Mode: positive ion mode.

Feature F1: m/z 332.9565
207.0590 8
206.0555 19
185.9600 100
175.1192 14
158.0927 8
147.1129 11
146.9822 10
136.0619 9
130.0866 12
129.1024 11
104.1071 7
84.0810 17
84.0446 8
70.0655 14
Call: Small ions: 130.0866 C6H12NO2+, 129.1024 C6H13N2O+, 104.1071 C5H14NO+, 84.0810 C5H10N+, 84.0446 C4H6NO+, 70.0655 C4H8N+. Elutes at 0.3 min.

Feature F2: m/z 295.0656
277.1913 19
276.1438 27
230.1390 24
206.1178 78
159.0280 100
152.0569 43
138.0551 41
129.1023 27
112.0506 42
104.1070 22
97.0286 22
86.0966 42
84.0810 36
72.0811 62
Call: Ion formula probably C10H8N8NaO2+. Another ion of the same compound would help confirm this. Much of the strong signal is not assigned to this ion. Elutes at 0.4 min.

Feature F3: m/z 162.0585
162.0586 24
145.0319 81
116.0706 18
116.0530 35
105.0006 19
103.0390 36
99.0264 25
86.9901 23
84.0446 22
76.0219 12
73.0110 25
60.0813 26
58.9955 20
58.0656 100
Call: C6H12NO2S+; most likely C6H11NO2S as [M+H]+. No structure assigned. Elutes at 0.4 min.
Candidates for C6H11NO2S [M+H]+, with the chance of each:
- CC1(C)NC(C(=O)O)CS1, p=0.13
- 2-ethyl-1,3-thiazolidine-4-carboxylic acid, CCC1NC(C(=O)O)CS1, p=0.12
- none of these, p=0.75
Peaks:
- 58.0656: C3H8N+
- 58.9955: C2H3S+
- 60.0813: C3H10N+
- 73.0110: C3H5S+ loss of C3H7NO2
- 76.0219: C2H6NS+ loss of C4H6O2
- 84.0446: C4H6NO+ loss of C2H6OS
- 86.9901: C3H3OS+ loss of C3H9NO
- 99.0264: C5H7S+ loss of CH5NO2
- 105.0006: C3H5O2S+ loss of C3H7N
- 116.0530: C5H10NS+ loss of CH2O2
- 116.0706: C5H10NO2+ loss of CH2S
- 145.0319: C6H9O2S+ loss of NH3
- 162.0586: precursor

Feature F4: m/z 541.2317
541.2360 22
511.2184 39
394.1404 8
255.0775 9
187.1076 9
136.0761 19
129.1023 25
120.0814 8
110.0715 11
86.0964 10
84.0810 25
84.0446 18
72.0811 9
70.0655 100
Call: Small ions: 136.0761 C8H10NO+, 129.1023 C6H13N2O+, 120.0814 C8H10N+, 110.0715 C5H8N3+, 86.0964 C5H12N+, 84.0810 C5H10N+, 84.0446 C4H6NO+, 72.0811 C4H10N+, 70.0655 C4H8N+. Elutes at 2.0 min.

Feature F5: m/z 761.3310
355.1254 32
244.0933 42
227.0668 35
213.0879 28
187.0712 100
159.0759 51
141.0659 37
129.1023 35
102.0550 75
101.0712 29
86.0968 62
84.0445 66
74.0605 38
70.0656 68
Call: Small ions: 159.0759 C6H11N2O3+, 141.0659 C6H9N2O2+, 129.1023 C6H13N2O+, 102.0550 C4H8NO2+, 101.0712 C4H9N2O+, 86.0968 C5H12N+, 84.0445 C4H6NO+, 74.0605 C3H8NO+, 70.0656 C4H8N+. Elutes at 2.2 min.

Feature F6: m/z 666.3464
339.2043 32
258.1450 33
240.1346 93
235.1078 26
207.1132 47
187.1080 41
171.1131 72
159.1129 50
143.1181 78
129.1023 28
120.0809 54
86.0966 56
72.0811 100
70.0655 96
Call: Small ions: 171.1131 C8H15N2O2+, 159.1129 C7H15N2O2+, 143.1181 C7H15N2O+, 129.1023 C6H13N2O+, 120.0809 C8H10N+, 86.0966 C5H12N+, 72.0811 C4H10N+, 70.0655 C4H8N+. Formula candidates: C29H52N3O14+ (score 0.09, explains 100%). Elutes at 2.9 min.

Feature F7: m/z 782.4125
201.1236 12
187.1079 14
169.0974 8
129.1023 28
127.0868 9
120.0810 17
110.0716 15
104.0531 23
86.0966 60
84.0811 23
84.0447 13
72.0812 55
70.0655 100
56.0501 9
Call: Small ions: 169.0974 C8H13N2O2+, 129.1023 C6H13N2O+, 127.0868 C6H11N2O+, 120.0810 C8H10N+, 86.0966 C5H12N+, 84.0811 C5H10N+, 84.0447 C4H6NO+, 72.0812 C4H10N+, 70.0655 C4H8N+, 56.0501 C3H6N+. Elutes at 3.3 min.

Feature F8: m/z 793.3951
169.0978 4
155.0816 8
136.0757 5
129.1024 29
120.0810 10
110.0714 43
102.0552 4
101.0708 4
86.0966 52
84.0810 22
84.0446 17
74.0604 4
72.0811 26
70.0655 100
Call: Small ions: 155.0816 C7H11N2O2+, 129.1024 C6H13N2O+, 120.0810 C8H10N+, 110.0714 C5H8N3+, 86.0966 C5H12N+, 84.0810 C5H10N+, 84.0446 C4H6NO+, 72.0811 C4H10N+, 70.0655 C4H8N+. Elutes at 3.5 min.

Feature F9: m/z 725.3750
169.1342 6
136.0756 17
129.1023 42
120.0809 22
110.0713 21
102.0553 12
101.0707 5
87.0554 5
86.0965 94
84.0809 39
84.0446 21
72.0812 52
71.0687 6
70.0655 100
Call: Ion formula probably C33H53N6O12+. Another ion of the same compound would help confirm this. Elutes at 3.6 min.
Peaks:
- 70.0655: C4H8N+
- 72.0812: C4H10N+
- 84.0446: C4H6NO+
- 84.0809: C5H10N+
- 86.0965: C5H12N+
- 87.0554: C3H7N2O+
- 101.0707: C4H9N2O+
- 102.0553: C4H8NO2+
- 110.0713: C5H8N3+
- 120.0809: C8H10N+
- 129.1023: C6H13N2O+
- 136.0756: C8H10NO+
- 169.1342: C9H17N2O+

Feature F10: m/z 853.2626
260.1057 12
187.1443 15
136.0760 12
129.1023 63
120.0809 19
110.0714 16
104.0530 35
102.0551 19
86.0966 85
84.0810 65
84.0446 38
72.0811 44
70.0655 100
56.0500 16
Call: Small ions: 136.0760 C8H10NO+, 129.1023 C6H13N2O+, 120.0809 C8H10N+, 110.0714 C5H8N3+, 102.0551 C4H8NO2+, 86.0966 C5H12N+, 84.0810 C5H10N+, 84.0446 C4H6NO+, 72.0811 C4H10N+, 70.0655 C4H8N+, 56.0500 C3H6N+. Elutes at 3.7 min.

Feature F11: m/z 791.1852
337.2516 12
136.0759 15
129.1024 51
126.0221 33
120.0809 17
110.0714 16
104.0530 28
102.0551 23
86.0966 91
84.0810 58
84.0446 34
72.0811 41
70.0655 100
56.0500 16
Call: Small ions: 136.0759 C8H10NO+, 129.1024 C6H13N2O+, 120.0809 C8H10N+, 110.0714 C5H8N3+, 102.0551 C4H8NO2+, 86.0966 C5H12N+, 84.0810 C5H10N+, 84.0446 C4H6NO+, 72.0811 C4H10N+, 70.0655 C4H8N+, 56.0500 C3H6N+. Elutes at 3.7 min.

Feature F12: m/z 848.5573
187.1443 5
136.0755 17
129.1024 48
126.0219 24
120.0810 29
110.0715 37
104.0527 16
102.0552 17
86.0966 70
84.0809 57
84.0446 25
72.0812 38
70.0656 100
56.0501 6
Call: Small ions: 129.1024 C6H13N2O+, 120.0810 C8H10N+, 110.0715 C5H8N3+, 102.0552 C4H8NO2+, 86.0966 C5H12N+, 84.0809 C5H10N+, 84.0446 C4H6NO+, 72.0812 C4H10N+, 70.0656 C4H8N+, 56.0501 C3H6N+. Elutes at 3.8 min.

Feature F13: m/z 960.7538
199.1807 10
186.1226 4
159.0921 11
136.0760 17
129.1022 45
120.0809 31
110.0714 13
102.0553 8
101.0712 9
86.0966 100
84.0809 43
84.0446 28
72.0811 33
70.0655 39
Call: Small ions: 159.0921 C10H11N2+, 136.0760 C8H10NO+, 120.0809 C8H10N+, 110.0714 C5H8N3+, 102.0553 C4H8NO2+, 101.0712 C4H9N2O+, 86.0966 C5H12N+, 84.0809 C5H10N+, 84.0446 C4H6NO+, 72.0811 C4H10N+, 70.0655 C4H8N+. Elutes at 3.9 min.

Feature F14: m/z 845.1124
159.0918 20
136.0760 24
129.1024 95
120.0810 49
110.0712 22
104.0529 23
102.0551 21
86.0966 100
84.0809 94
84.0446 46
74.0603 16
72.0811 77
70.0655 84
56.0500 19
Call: Small ions: 159.0918 C10H11N2+, 136.0760 C8H10NO+, 129.1024 C6H13N2O+, 120.0810 C8H10N+, 110.0712 C5H8N3+, 102.0551 C4H8NO2+, 86.0966 C5H12N+, 84.0809 C5H10N+, 84.0446 C4H6NO+, 74.0603 C3H8NO+, 72.0811 C4H10N+, 70.0655 C4H8N+, 56.0500 C3H6N+. Elutes at 3.9 min.

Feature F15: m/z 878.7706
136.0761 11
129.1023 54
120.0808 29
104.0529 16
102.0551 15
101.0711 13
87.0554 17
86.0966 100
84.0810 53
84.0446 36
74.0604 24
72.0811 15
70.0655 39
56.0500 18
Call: Small ions: 136.0761 C8H10NO+, 129.1023 C6H13N2O+, 120.0808 C8H10N+, 102.0551 C4H8NO2+, 101.0711 C4H9N2O+, 87.0554 C3H7N2O+, 86.0966 C5H12N+, 84.0810 C5H10N+, 84.0446 C4H6NO+, 74.0604 C3H8NO+, 72.0811 C4H10N+, 70.0655 C4H8N+, 56.0500 C3H6N+. Elutes at 4.0 min.

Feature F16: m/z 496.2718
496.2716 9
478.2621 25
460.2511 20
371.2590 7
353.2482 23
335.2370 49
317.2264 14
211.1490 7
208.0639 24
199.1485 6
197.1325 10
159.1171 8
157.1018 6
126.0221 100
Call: [M+H-H2O]+ of C26H43NO7S; probably CC(CCC(=O)NCCS(=O)(=O)O)C1CCC2C3C(O)CC4CC(=O)CCC4(C)C3CC(O)C12C or a near isomer. Class: Steroids and steroid derivatives. Elutes at 4.1 min.
Candidates, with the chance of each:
- CC(CCC(=O)NCCS(=O)(=O)O)C1CCC2C3C(O)CC4CC(=O)CCC4(C)C3CC(O)C12C as [M+H-H2O]+, p=0.19
- CC(CCC(=O)NCCS(=O)(=O)O)C1CCC2C3CCC4CC(=O)CCC4(C)C3=CC(O)C12C as [M+H]+ (in silico), p=0.11
- none of these, p=0.70
Peaks:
- 126.0221: C2H8NO3S+
- 157.1018: C12H13+
- 159.1171: C12H15+
- 197.1325: C15H17+
- 199.1485: C15H19+
- 208.0639: C7H14NO4S+
- 211.1490: C16H19+
- 317.2264: C24H29+
- 335.2370: C24H31O+
- 353.2482: C24H33O2+
- 371.2590: C24H35O3+
- 460.2511: C26H38NO4S+ loss of 2 H2O
- 478.2621: C26H40NO5S+ loss of H2O
- 496.2716: precursor

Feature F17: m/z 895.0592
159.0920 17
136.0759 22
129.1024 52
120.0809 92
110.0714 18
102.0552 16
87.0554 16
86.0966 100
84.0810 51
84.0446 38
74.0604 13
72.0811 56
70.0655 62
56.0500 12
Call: Small ions: 159.0920 C10H11N2+, 136.0759 C8H10NO+, 129.1024 C6H13N2O+, 120.0809 C8H10N+, 110.0714 C5H8N3+, 102.0552 C4H8NO2+, 87.0554 C3H7N2O+, 86.0966 C5H12N+, 84.0810 C5H10N+, 84.0446 C4H6NO+, 74.0604 C3H8NO+, 72.0811 C4H10N+, 70.0655 C4H8N+, 56.0500 C3H6N+. Elutes at 4.1 min.

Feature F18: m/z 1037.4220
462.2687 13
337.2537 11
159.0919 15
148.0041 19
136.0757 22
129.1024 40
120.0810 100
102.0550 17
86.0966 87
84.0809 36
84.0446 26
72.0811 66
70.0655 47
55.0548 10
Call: Small ions: 159.0919 C10H11N2+, 136.0757 C8H10NO+, 129.1024 C6H13N2O+, 120.0810 C8H10N+, 102.0550 C4H8NO2+, 86.0966 C5H12N+, 84.0809 C5H10N+, 84.0446 C4H6NO+, 72.0811 C4H10N+, 70.0655 C4H8N+, 55.0548 C4H7+. Elutes at 4.2 min.

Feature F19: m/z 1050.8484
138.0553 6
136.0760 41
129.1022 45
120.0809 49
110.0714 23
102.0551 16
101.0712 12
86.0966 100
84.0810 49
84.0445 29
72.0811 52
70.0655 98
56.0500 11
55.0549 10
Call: Small ions: 138.0553 C7H8NO2+, 136.0760 C8H10NO+, 120.0809 C8H10N+, 110.0714 C5H8N3+, 102.0551 C4H8NO2+, 101.0712 C4H9N2O+, 86.0966 C5H12N+, 84.0810 C5H10N+, 84.0445 C4H6NO+, 72.0811 C4H10N+, 70.0655 C4H8N+, 56.0500 C3H6N+, 55.0549 C4H7+. Elutes at 4.3 min.

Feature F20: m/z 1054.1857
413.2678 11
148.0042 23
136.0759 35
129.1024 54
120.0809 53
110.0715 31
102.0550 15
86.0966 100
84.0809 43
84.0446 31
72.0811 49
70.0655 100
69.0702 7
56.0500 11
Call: Small ions: 136.0759 C8H10NO+, 129.1024 C6H13N2O+, 120.0809 C8H10N+, 102.0550 C4H8NO2+, 86.0966 C5H12N+, 84.0809 C5H10N+, 84.0446 C4H6NO+, 72.0811 C4H10N+, 70.0655 C4H8N+, 69.0702 C5H9+, 56.0500 C3H6N+. Elutes at 4.3 min.

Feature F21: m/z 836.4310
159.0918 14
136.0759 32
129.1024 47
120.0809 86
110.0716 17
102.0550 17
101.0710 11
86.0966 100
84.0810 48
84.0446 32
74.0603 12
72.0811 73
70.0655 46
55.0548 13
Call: Small ions: 159.0918 C10H11N2+, 136.0759 C8H10NO+, 129.1024 C6H13N2O+, 120.0809 C8H10N+, 102.0550 C4H8NO2+, 101.0710 C4H9N2O+, 86.0966 C5H12N+, 84.0810 C5H10N+, 84.0446 C4H6NO+, 74.0603 C3H8NO+, 72.0811 C4H10N+, 70.0655 C4H8N+, 55.0548 C4H7+. Elutes at 4.3 min.

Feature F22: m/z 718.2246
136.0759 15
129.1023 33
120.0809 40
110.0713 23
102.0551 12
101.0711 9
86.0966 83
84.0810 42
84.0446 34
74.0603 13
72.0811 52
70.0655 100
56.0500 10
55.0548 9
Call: Small ions: 136.0759 C8H10NO+, 129.1023 C6H13N2O+, 120.0809 C8H10N+, 110.0713 C5H8N3+, 102.0551 C4H8NO2+, 101.0711 C4H9N2O+, 86.0966 C5H12N+, 84.0810 C5H10N+, 84.0446 C4H6NO+, 74.0603 C3H8NO+, 72.0811 C4H10N+, 70.0655 C4H8N+, 56.0500 C3H6N+, 55.0548 C4H7+. Formula candidates: C36H36N3O13+ (score 0.12, explains 100%). Elutes at 4.4 min.

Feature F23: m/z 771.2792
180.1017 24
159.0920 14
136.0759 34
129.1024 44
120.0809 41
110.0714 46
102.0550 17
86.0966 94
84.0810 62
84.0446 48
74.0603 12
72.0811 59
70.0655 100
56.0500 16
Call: Small ions: 159.0920 C10H11N2+, 136.0759 C8H10NO+, 129.1024 C6H13N2O+, 120.0809 C8H10N+, 110.0714 C5H8N3+, 102.0550 C4H8NO2+, 86.0966 C5H12N+, 84.0810 C5H10N+, 84.0446 C4H6NO+, 74.0603 C3H8NO+, 72.0811 C4H10N+, 70.0655 C4H8N+, 56.0500 C3H6N+. Elutes at 4.4 min.

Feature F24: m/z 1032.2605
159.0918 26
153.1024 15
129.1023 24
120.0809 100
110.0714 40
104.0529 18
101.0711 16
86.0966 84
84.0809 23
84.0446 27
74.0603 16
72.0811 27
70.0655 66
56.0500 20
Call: Small ions: 159.0918 C10H11N2+, 153.1024 C8H13N2O+, 129.1023 C6H13N2O+, 120.0809 C8H10N+, 110.0714 C5H8N3+, 101.0711 C4H9N2O+, 86.0966 C5H12N+, 84.0809 C5H10N+, 84.0446 C4H6NO+, 74.0603 C3H8NO+, 72.0811 C4H10N+, 70.0655 C4H8N+, 56.0500 C3H6N+. Elutes at 4.4 min.

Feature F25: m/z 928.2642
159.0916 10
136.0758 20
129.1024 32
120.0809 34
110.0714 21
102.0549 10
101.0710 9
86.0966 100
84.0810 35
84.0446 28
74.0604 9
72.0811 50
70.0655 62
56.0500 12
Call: Small ions: 159.0916 C10H11N2+, 136.0758 C8H10NO+, 129.1024 C6H13N2O+, 120.0809 C8H10N+, 110.0714 C5H8N3+, 102.0549 C4H8NO2+, 101.0710 C4H9N2O+, 86.0966 C5H12N+, 84.0810 C5H10N+, 84.0446 C4H6NO+, 74.0604 C3H8NO+, 72.0811 C4H10N+, 70.0655 C4H8N+, 56.0500 C3H6N+. Elutes at 4.9 min.

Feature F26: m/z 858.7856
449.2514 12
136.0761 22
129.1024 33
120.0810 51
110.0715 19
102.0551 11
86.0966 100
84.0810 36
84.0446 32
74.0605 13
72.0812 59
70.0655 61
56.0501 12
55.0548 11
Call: Small ions: 136.0761 C8H10NO+, 129.1024 C6H13N2O+, 120.0810 C8H10N+, 110.0715 C5H8N3+, 102.0551 C4H8NO2+, 86.0966 C5H12N+, 84.0810 C5H10N+, 84.0446 C4H6NO+, 74.0605 C3H8NO+, 72.0812 C4H10N+, 70.0655 C4H8N+, 56.0501 C3H6N+, 55.0548 C4H7+. Elutes at 5.0 min.

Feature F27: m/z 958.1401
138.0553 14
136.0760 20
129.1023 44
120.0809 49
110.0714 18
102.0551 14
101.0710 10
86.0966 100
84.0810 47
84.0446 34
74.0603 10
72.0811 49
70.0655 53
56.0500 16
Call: Small ions: 138.0553 C7H8NO2+, 136.0760 C8H10NO+, 129.1023 C6H13N2O+, 120.0809 C8H10N+, 110.0714 C5H8N3+, 102.0551 C4H8NO2+, 101.0710 C4H9N2O+, 86.0966 C5H12N+, 84.0810 C5H10N+, 84.0446 C4H6NO+, 74.0603 C3H8NO+, 72.0811 C4H10N+, 70.0655 C4H8N+, 56.0500 C3H6N+. Elutes at 5.0 min.

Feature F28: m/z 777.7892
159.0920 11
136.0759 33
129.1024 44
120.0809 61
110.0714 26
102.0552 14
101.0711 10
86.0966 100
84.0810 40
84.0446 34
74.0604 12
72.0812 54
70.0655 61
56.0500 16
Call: Small ions: 159.0920 C10H11N2+, 136.0759 C8H10NO+, 129.1024 C6H13N2O+, 120.0809 C8H10N+, 110.0714 C5H8N3+, 102.0552 C4H8NO2+, 101.0711 C4H9N2O+, 86.0966 C5H12N+, 84.0810 C5H10N+, 84.0446 C4H6NO+, 74.0604 C3H8NO+, 72.0812 C4H10N+, 70.0655 C4H8N+, 56.0500 C3H6N+. Elutes at 5.1 min.

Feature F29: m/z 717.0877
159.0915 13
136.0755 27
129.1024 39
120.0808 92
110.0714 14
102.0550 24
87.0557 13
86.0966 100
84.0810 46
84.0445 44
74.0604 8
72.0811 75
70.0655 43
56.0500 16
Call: Small ions: 159.0915 C10H11N2+, 129.1024 C6H13N2O+, 120.0808 C8H10N+, 110.0714 C5H8N3+, 102.0550 C4H8NO2+, 87.0557 C3H7N2O+, 86.0966 C5H12N+, 84.0810 C5H10N+, 84.0445 C4H6NO+, 74.0604 C3H8NO+, 72.0811 C4H10N+, 70.0655 C4H8N+, 56.0500 C3H6N+. Elutes at 5.1 min.
